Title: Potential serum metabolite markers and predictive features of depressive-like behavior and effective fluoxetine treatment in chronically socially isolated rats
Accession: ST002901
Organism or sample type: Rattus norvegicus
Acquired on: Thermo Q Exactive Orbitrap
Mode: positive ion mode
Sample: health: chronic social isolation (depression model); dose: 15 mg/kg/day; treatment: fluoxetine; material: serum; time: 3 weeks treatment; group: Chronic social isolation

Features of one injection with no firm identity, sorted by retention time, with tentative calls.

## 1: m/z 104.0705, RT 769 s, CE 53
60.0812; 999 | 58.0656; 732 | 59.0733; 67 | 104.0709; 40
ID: Likely formula C4H9NO2 ([M+H]+, ion C4H10NO2+). The spectrum may be mixed.
Peaks: 58.0656: C3H8N+ (CH2O2 lost) | 60.0812: C3H10N+ (CO2 lost) | 104.0709: precursor

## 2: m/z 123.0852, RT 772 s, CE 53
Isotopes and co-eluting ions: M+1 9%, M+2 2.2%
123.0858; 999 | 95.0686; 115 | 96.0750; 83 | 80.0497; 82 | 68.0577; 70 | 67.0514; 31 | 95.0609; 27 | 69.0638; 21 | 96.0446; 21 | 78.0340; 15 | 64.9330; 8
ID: Mass differences fit HCN to 96.0750. No confident formula. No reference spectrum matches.

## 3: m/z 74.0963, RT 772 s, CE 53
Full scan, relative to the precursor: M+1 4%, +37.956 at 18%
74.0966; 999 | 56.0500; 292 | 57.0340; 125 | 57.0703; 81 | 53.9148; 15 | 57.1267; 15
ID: Best ion formula, uncertain: C4H12N+.

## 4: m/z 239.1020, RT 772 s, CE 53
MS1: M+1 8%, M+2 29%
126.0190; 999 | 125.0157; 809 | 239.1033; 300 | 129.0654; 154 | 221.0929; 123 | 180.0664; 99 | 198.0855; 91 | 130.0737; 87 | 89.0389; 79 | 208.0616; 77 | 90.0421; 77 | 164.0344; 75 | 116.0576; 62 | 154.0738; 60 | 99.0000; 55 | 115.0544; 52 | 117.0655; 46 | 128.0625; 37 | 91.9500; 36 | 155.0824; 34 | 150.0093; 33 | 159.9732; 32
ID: The ion is C13H17ClNO+. What was isolated is the M+1 isotope of that ion.

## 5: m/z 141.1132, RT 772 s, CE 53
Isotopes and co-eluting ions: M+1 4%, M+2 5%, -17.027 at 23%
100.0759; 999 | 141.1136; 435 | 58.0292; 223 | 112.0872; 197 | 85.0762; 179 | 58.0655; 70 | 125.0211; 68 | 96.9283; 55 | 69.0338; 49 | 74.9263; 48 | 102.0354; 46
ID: The ion is C6H13N4+. Much of the strong signal is not assigned to this ion.

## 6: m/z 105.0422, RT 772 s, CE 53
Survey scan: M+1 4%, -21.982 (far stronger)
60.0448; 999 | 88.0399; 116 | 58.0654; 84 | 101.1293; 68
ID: The ion is C4H6N2Na+. Another ion of the same compound would help confirm this. Much of the strong signal is not assigned to this ion.

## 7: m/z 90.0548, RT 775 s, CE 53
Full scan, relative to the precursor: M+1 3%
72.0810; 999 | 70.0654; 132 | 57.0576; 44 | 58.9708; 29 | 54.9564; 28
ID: Best ion formula, uncertain: C3H8NO2+. Much of the strong signal is not assigned to this ion.

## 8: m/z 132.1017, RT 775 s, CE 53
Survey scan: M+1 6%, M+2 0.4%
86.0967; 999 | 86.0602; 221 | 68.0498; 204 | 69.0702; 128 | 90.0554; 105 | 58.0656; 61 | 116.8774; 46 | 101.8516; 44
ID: Tentatively Leucine, CC(C)CC(N)C(=O)O or a related isomer (C6H13NO2, [M+H]+).
Peaks: 58.0656: C3H8N+ (C3H6O2 lost) | 68.0498: C4H6N+ (C2H8O2 lost) | 69.0702: C5H9+ (CH5NO2 lost) | 86.0602: C4H8NO+ (C2H6O lost) | 86.0967: C5H12N+ (CH2O2 lost) | 90.0554: C3H8NO2+ (C3H6 lost)
Candidates for C6H13NO2 [M+H]+, with the chance of each: Leucine, CC(C)CC(N)C(=O)O (0.26) | Isoleucine, CCC(C)C(N)C(=O)O (0.09) | other (0.65)

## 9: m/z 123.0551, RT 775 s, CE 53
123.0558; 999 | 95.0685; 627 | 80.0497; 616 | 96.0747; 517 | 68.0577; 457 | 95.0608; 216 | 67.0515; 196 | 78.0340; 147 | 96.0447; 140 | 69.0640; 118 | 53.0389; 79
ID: The ion is C6H7N2O+. The spectrum may be mixed.

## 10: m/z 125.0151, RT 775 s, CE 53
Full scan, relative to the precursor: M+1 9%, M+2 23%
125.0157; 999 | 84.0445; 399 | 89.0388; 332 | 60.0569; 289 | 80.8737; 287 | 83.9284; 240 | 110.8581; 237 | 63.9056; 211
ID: The ion is C7H6Cl+. May be an in-source fragment.

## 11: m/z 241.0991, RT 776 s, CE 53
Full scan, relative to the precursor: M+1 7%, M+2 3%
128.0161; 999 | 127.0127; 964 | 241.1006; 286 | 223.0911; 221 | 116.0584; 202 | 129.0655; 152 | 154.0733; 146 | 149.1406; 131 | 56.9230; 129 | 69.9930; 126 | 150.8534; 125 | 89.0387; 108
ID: No confident formula. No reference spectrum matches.

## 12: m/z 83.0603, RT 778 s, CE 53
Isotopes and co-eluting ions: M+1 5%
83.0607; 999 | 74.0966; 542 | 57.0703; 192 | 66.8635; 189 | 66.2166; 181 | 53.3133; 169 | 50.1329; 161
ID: Best ion formula, uncertain: C4H7N2+. Much of the strong signal is not assigned to this ion.

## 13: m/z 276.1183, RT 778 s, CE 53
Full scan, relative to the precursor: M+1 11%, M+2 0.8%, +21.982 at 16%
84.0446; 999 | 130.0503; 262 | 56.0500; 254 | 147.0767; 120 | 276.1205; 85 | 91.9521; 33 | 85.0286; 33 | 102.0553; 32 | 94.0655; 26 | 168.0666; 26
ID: [M+H]+ of C10H17N3O6; best candidate, uncertain: gamma-Glutamylglutamine, NC(=O)CCC(NC(=O)CCC(N)C(=O)O)C(=O)O. Class: Carboxylic acids and derivatives.
Peaks: 56.0500: C3H6N+ | 84.0446: C4H6NO+ | 130.0503: C5H8NO3+ | 147.0767: C5H11N2O3+ | 276.1205: precursor
Candidates for C10H17N3O6 [M+H]+, with the chance of each: gamma-Glutamylglutamine, NC(=O)CCC(NC(=O)CCC(N)C(=O)O)C(=O)O (0.69) | Gln-Glu, NC(=O)CCC(N)C(=O)NC(CCC(=O)O)C(=O)O (0.04) | other (0.27)

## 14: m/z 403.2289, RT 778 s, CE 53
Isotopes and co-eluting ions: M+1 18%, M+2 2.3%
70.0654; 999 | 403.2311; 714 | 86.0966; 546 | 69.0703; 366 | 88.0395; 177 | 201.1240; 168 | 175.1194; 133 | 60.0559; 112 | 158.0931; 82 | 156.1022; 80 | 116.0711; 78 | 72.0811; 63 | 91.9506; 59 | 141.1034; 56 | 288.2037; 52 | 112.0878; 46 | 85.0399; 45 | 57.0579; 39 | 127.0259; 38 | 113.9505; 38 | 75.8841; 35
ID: Tentatively Asp-Ile-Arg, CCC(C)C(NC(=O)C(N)CC(=O)O)C(=O)NC(CCCN=C(N)N)C(=O)O or a related isomer (C16H30N6O6, [M+H]+).
Peaks: 69.0703: C5H9+ | 70.0654: C4H8N+ | 72.0811: C4H10N+ | 85.0399: C3H5N2O+ | 86.0966: C5H12N+ | 88.0395: C3H6NO2+ | 112.0878: C5H10N3+ | 116.0711: C5H10NO2+ | 141.1034: C7H13N2O+ | 156.1022: C8H14NO2+ | 158.0931: C6H12N3O2+ | 175.1194: C6H15N4O2+ | 201.1240: C9H17N2O3+ | 288.2037: C12H26N5O3+ | 403.2311: precursor
Candidates for C16H30N6O6 [M+H]+, with the chance of each: Asp-Ile-Arg, CCC(C)C(NC(=O)C(N)CC(=O)O)C(=O)NC(CCCN=C(N)N)C(=O)O (0.54) | other (0.46)

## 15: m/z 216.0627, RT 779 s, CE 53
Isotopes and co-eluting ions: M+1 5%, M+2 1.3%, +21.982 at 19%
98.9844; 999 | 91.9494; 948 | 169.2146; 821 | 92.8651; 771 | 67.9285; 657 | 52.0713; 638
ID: The ion is C5H15NO6P+. This scan alone may not settle the call. Much of the strong signal is not assigned to this ion.

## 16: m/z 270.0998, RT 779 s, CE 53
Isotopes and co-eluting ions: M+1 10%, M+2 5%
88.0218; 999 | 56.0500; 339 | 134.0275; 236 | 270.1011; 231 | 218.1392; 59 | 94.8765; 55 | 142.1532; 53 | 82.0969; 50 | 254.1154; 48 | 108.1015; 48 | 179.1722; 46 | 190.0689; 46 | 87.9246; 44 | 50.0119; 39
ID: Formula candidates: C9H20NO6S+ (48% of fragment height). If right, neutral C9H19NO6S, [M+H]+. If C9H20NO6S+: assigned ions: 134.0275 C4H8NO2S+, 88.0218 C3H6NS+, 56.0500 C3H6N+. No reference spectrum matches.

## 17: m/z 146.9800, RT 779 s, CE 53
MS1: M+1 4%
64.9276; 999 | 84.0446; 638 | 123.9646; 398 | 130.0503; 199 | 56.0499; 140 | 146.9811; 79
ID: No confident formula. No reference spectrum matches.

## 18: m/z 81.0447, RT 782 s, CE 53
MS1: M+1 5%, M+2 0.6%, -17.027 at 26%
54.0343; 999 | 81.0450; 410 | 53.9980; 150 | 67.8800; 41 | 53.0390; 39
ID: Likely formula C4H4N2 ([M+H]+, ion C4H5N2+).
Peaks: 54.0343: C3H4N+ (HCN lost) | 81.0450: precursor
Candidates, with the chance of each: Pyrimidine, c1cncnc1 as [M+H]+ (0.18) | 1H-imidazol-5-ylmethanol, OCc1cnc[nH]1 as [M+H-H2O]+ (0.07) | Pyrazine, c1cnccn1 as [M+H]+ (0.03) | other (0.72)

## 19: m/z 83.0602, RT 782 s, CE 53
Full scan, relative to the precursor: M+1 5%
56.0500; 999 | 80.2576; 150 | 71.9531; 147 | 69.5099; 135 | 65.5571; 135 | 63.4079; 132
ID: Likely formula C4H6N2 ([M+H]+, ion C4H7N2+). This scan alone may not settle the call.
Peaks: 56.0500: C3H6N+ (HCN lost)
Candidates for C4H6N2 [M+H]+, with the chance of each: Fomepizole, Cc1cn[nH]c1 (0.37) | 1-Methylimidazole, Cn1ccnc1 (0.11) | 4-methylimidazole, Cc1cnc[nH]1 (0.05) | other (0.47)

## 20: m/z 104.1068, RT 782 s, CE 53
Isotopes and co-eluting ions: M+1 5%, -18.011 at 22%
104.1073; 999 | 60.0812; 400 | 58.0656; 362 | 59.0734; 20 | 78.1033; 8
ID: [M]+ of C5H14NO; best candidate, uncertain: Choline, C[N+](C)(C)CCO.
Peaks: 58.0656: C3H8N+ (C2H6O lost) | 60.0812: C3H10N+ (C2H4O lost) | 104.1073: precursor
Candidates for C5H14NO [M]+, with the chance of each: Choline, C[N+](C)(C)CCO (0.59) | other (0.41)

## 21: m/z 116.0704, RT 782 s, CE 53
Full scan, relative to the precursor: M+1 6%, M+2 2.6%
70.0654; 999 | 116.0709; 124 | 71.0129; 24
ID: Likely formula C5H9NO2 ([M+H]+, ion C5H10NO2+).
Peaks: 70.0654: C4H8N+ (CH2O2 lost) | 116.0709: precursor
Candidates for C5H9NO2 [M+H]+, with the chance of each: Proline, O=C(O)C1CCCN1 (0.41) | other (0.59)

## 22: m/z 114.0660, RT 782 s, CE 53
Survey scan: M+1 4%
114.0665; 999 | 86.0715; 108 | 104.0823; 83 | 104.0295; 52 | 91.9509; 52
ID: Best ion formula, uncertain: C4H8N3O+.
